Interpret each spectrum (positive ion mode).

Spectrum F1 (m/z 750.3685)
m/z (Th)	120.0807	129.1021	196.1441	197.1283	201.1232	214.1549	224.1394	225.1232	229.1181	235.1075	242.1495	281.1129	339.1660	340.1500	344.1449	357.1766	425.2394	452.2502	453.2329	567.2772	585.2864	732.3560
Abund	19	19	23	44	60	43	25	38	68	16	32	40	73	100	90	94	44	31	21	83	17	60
Precursor loses H2O to 732.3560. Small ions: 120.0807 C8H10N+. Possible markers: 120.0807 (phenylalanine immonium). Formula: undetermined. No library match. RT 3.7 min.

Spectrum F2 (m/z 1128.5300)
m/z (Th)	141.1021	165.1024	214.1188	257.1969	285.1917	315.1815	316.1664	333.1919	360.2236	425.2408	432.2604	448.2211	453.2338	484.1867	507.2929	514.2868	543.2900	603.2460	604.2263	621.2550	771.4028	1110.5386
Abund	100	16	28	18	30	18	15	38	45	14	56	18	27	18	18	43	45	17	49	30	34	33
Small ions: 165.1024 C9H13N2O+. Formula: undetermined. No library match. RT 3.7 min.

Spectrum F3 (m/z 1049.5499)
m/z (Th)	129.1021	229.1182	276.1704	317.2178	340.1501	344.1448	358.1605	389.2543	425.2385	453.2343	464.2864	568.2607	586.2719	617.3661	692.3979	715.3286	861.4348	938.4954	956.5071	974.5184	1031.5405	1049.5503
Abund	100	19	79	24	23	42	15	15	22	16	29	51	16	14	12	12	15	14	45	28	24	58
Precursor loses H2O to 1031.5405, C2H5NO2 to 974.5184. Formula: undetermined. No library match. RT 3.7 min.

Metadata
Species: Streptomyces sp.
MS platform: Q Exactive
Medium: ISP-2 agar
Material: culture extract
Extract: methanol
Time: 14 days
Method: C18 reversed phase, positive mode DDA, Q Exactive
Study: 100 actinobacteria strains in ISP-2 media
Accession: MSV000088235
